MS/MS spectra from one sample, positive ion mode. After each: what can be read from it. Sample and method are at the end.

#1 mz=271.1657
MZ:70.0654 | height:35 | ion:C4H8N+
MZ:72.0809 | height:28 | ion:C4H10N+ (loss of C9H13NO4)
MZ:81.0337 | height:27 | ion:C5H5O+ (loss of C8H18N2O3)
MZ:86.0965 | height:29 | ion:C5H12N+ (loss of C8H11NO4)
MZ:90.9767 | height:25
MZ:91.8878 | height:31
MZ:99.0441 | height:36 | ion:C5H7O2+ (loss of C8H16N2O2)
MZ:109.0649 | height:38 | ion:C7H9O+ (loss of C6H14N2O3)
MZ:111.0803 | height:29 | ion:C7H11O+ (loss of C6H12N2O3)
MZ:136.0758 | height:51 | ion:C8H10NO+ (loss of C5H13NO3)
MZ:144.1017 | height:25 | ion:C7H14NO2+ (loss of C6H9NO2)
MZ:147.1172 | height:28 | ion:C11H15+ (loss of C2H8N2O4)
MZ:154.0863 | height:70 | ion:C8H12NO2+ (loss of C5H11NO2)
MZ:158.0924 | height:32
MZ:177.0541 | height:24
MZ:188.1483 | height:24
MZ:220.9057 | height:35
MZ:227.0231 | height:24
MZ:237.1112 | height:25
MZ:248.8998 | height:65
MZ:253.1549 | height:40 | ion:C13H21N2O3+ (loss of H2O)
MZ:271.1649 | height:1000 | ion:C13H23N2O4+ (precursor)
Result: Best ion formula, uncertain: C13H23N2O4+. A better scan would help confirm this. Eluted at 2.1 min.

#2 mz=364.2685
MZ:69.0702 | height:276 | ion:C5H9+
MZ:79.0544 | height:274 | ion:C6H7+
MZ:81.0700 | height:408 | ion:C6H9+
MZ:93.0698 | height:341 | ion:C7H9+
MZ:95.0856 | height:678 | ion:C7H11+
MZ:97.0648 | height:329 | ion:C6H9O+
MZ:107.0855 | height:503 | ion:C8H11+
MZ:109.1013 | height:348 | ion:C8H13+
MZ:121.1013 | height:487 | ion:C9H13+
MZ:125.0962 | height:448 | ion:C8H13O+
MZ:133.1015 | height:440 | ion:C10H13+
MZ:135.1170 | height:287 | ion:C10H15+
MZ:139.1121 | height:381 | ion:C9H15O+
MZ:141.0911 | height:368 | ion:C8H13O2+
MZ:149.0961 | height:363 | ion:C10H13O+
MZ:153.1277 | height:283 | ion:C10H17O+
MZ:155.1067 | height:437 | ion:C9H15O2+
MZ:159.1015 | height:373 | ion:C8H15O3+
MZ:185.1178 | height:517 | ion:C10H17O3+ (loss of C8H21NO3)
MZ:249.1097 | height:646
MZ:275.2008 | height:542 | ion:C18H27O2+ (loss of H11NO4)
MZ:293.2113 | height:1000 | ion:C18H29O3+ (loss of H9NO3)
Result: Best ion formula, uncertain: C18H38NO6+. Eluted at 3.4 min.

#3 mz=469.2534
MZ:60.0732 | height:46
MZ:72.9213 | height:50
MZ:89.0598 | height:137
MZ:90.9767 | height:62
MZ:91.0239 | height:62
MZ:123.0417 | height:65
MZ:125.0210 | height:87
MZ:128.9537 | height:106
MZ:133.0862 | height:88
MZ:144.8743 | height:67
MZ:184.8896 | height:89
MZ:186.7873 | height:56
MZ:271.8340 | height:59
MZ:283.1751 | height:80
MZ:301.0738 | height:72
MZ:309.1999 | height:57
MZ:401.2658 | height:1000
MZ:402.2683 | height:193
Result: Small ions: 133.0862 C6H13O3+, 89.0598 C4H9O2+. Formula: undetermined. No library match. Eluted at 6.6 min.

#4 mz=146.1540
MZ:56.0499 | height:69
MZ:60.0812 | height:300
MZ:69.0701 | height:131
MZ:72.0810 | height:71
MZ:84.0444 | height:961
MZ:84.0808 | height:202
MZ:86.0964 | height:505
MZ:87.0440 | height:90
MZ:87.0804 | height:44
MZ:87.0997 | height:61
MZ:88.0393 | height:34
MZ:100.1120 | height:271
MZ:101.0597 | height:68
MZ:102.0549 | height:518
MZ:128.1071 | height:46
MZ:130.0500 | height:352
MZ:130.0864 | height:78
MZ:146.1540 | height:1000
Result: Best ion formula, uncertain: C8H20NO+. Eluted at 0.3 min.

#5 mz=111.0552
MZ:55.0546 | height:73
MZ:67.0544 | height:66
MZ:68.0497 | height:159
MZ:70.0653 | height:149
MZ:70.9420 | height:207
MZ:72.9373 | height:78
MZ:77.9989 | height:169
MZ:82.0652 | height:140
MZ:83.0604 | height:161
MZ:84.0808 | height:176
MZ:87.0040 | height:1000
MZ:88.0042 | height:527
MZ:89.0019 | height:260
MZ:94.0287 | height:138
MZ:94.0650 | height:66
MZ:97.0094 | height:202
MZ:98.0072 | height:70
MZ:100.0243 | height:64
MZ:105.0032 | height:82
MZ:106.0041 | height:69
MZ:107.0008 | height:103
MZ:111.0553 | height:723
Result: Ion formula C5H7N2O+; adduct and structure open. Another ion of the same compound would help confirm this. Some main peaks are unassigned, so the spectrum may be mixed. Eluted at 8.9 min.

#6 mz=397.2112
MZ:149.0598 | height:122 | ion:C9H9O2+
MZ:272.1279 | height:1000 | ion:C16H18NO3+ (loss of C7H11NO)
MZ:273.1313 | height:160
Result: Likely formula C23H28N2O4 ([M+H]+, ion C23H29N2O4+). Eluted at 3.7 min.

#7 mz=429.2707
MZ:67.0546 | height:34 | ion:C5H7+
MZ:70.0653 | height:243 | ion:C4H8N+
MZ:81.0336 | height:51 | ion:C5H5O+
MZ:84.0808 | height:485 | ion:C5H10N+
MZ:85.0285 | height:37 | ion:C4H5O2+
MZ:91.8888 | height:48
MZ:116.0706 | height:252 | ion:C5H10NO2+
MZ:130.0867 | height:82 | ion:C6H12NO2+
MZ:136.0621 | height:282
MZ:193.8735 | height:47
MZ:237.1241 | height:46 | ion:C12H17N2O3+ (loss of C8H20N2O3)
MZ:332.2174 | height:58 | ion:C15H30N3O5+ (loss of C5H7NO)
MZ:356.0353 | height:40
MZ:370.1978 | height:76 | ion:C17H28N3O6+ (loss of C3H9N)
MZ:384.2850 | height:43
MZ:420.9382 | height:48
MZ:429.2703 | height:1000 | ion:C20H37N4O6+ (precursor)
Result: Tentatively Valylproline, CC(C)C(N)C(=O)N1CCCC1C(=O)O or a related isomer (C10H18N2O3, [2M+H]+). Class: Carboxylic acids and derivatives. Another ion of the same compound would help confirm this. Eluted at 0.5 min.

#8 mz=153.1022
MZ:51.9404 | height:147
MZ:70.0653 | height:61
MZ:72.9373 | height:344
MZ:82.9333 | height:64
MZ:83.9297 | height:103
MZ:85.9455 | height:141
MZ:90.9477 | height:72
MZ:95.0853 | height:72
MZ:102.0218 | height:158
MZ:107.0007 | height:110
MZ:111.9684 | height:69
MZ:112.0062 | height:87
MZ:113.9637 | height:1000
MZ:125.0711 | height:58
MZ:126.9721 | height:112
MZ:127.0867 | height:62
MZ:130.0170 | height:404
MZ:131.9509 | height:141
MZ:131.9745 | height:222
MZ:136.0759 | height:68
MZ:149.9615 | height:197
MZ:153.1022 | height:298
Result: Best ion formula, uncertain: C8H13N2O+. Another ion of the same compound would help confirm this. Some main peaks are unassigned, so the spectrum may be mixed. Eluted at 8.9 min.

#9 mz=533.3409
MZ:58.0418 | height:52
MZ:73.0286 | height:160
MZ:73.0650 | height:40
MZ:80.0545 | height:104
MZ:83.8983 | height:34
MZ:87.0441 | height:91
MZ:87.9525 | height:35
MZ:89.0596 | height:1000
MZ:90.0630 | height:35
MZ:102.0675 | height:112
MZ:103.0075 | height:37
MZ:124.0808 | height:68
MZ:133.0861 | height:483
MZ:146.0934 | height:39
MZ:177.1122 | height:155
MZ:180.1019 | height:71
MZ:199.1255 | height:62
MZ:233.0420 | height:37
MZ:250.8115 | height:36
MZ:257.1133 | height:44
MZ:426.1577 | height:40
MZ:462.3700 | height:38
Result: Small ions: 133.0861 C6H13O3+, 89.0596 C4H9O2+, 87.0441 C4H7O2+, 73.0286 C3H5O2+. Formula: undetermined. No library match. Eluted at 3.2 min.

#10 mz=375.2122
MZ:54.0107 | height:53
MZ:54.0414 | height:47
MZ:68.0691 | height:51
MZ:86.0966 | height:64 | ion:C5H12N+
MZ:94.0932 | height:60
MZ:114.0912 | height:52 | ion:C6H12NO+
MZ:142.0864 | height:1000 | ion:C7H12NO2+
MZ:143.0895 | height:86
MZ:158.0809 | height:75 | ion:C7H12NO3+
MZ:172.0598 | height:62 | ion:C7H10NO4+
MZ:186.0766 | height:94 | ion:C8H12NO4+ (loss of C9H19NO3)
MZ:188.0919 | height:518 | ion:C8H14NO4+ (loss of C9H17NO3)
MZ:287.0338 | height:65
MZ:296.9810 | height:52
MZ:346.9450 | height:59
MZ:348.1843 | height:61
MZ:375.2118 | height:121 | ion:C17H31N2O7+ (precursor)
Result: Best ion formula, uncertain: C17H31N2O7+. Another ion of the same compound would help confirm this. Eluted at 1.4 min.

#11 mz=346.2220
MZ:67.0545 | height:305 | ion:C5H7+
MZ:80.9479 | height:274
MZ:81.0700 | height:324 | ion:C6H9+
MZ:90.9766 | height:180
MZ:93.0698 | height:178 | ion:C7H9+
MZ:95.0855 | height:584 | ion:C7H11+
MZ:97.0647 | height:388 | ion:C6H9O+
MZ:107.0856 | height:208 | ion:C8H11+
MZ:109.1011 | height:236 | ion:C8H13+
MZ:121.1013 | height:226 | ion:C9H13+
MZ:123.0805 | height:1000 | ion:C8H11O+
MZ:125.0963 | height:236 | ion:C8H13O+
MZ:139.1119 | height:216 | ion:C9H15O+
MZ:141.0913 | height:841 | ion:C8H13O2+
MZ:151.0755 | height:170 | ion:C9H11O2+ (loss of C8H21NO4)
MZ:155.1065 | height:168 | ion:C9H15O2+ (loss of C8H17NO4)
MZ:249.1845 | height:188 | ion:C16H25O2+ (loss of CH7NO4)
MZ:275.2006 | height:219
MZ:293.2099 | height:348
MZ:302.1750 | height:274
MZ:311.1850 | height:168 | ion:C17H27O5+ (loss of H2O + NH3)
MZ:329.1953 | height:241 | ion:C17H29O6+ (loss of NH3)
Result: Likely formula C17H28O6 ([M+NH4]+, ion C17H32NO6+). Eluted at 4.0 min.

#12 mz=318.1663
MZ:58.0656 | height:117 | ion:C3H8N+
MZ:70.0655 | height:198 | ion:C4H8N+
MZ:72.0811 | height:163 | ion:C4H10N+
MZ:74.0603 | height:128 | ion:C3H8NO+
MZ:84.0446 | height:197 | ion:C4H6NO+
MZ:84.0810 | height:128 | ion:C5H10N+
MZ:86.0964 | height:835 | ion:C5H12N+
MZ:111.0441 | height:158 | ion:C6H7O2+
MZ:120.0810 | height:165 | ion:C8H10N+ (loss of C5H14N2O6)
MZ:125.0236 | height:251 | ion:C6H5O3+ (loss of C7H19N3O3)
MZ:129.1023 | height:145 | ion:C6H13N2O+ (loss of C7H11NO5)
MZ:130.0502 | height:184 | ion:C5H8NO3+ (loss of C8H16N2O3)
MZ:140.9538 | height:127
MZ:143.1179 | height:690 | ion:C7H15N2O+ (loss of C6H9NO5)
MZ:148.0608 | height:299 | ion:C5H10NO4+ (loss of C8H14N2O2)
MZ:156.1017 | height:147 | ion:C8H14NO2+ (loss of C5H10N2O4)
MZ:157.0498 | height:362 | ion:C7H9O4+ (loss of C6H15N3O2)
MZ:200.1402 | height:126 | ion:C9H18N3O2+ (loss of C4H6O4)
MZ:201.1239 | height:718 | ion:C9H17N2O3+ (loss of C4H7NO3)
MZ:227.7769 | height:126
MZ:272.1247 | height:301 | ion:C11H18N3O5+ (loss of C2H6O)
MZ:318.1664 | height:1000 | ion:C13H24N3O6+ (precursor)
Result: Likely formula C13H23N3O6 ([M+H]+, ion C13H24N3O6+). Eluted at 0.6 min.
Possible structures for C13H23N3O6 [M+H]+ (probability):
- 10% Gly-Leu-Glu, CC(C)CC(NC(=O)CN)C(=O)NC(CCC(=O)O)C(=O)O
- 7% Gly-Ile-Glu, CCC(C)C(NC(=O)CN)C(=O)NC(CCC(=O)O)C(=O)O
- 6% Leu-Gly-Glu, CC(C)CC(N)C(=O)NCC(=O)NC(CCC(=O)O)C(=O)O
- 77% not listed

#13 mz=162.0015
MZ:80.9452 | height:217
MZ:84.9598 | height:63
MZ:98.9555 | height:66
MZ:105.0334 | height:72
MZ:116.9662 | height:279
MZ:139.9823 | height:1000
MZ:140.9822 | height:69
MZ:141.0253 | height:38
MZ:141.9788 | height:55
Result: Likely inorganic or metal-containing ion. Eluted at 9.9 min.

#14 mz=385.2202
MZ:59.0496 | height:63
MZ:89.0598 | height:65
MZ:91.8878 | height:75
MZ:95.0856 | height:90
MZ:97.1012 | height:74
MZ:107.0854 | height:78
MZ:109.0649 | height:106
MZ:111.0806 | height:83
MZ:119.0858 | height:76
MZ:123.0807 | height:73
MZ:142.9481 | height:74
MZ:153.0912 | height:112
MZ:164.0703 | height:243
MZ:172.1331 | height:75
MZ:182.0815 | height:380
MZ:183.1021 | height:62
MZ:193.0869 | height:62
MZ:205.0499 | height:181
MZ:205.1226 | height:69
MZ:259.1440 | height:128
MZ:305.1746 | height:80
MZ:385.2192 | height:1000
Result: Best ion formula, uncertain: C18H34NaO7+. Another ion of the same compound would help confirm this. Eluted at 3.1 min.
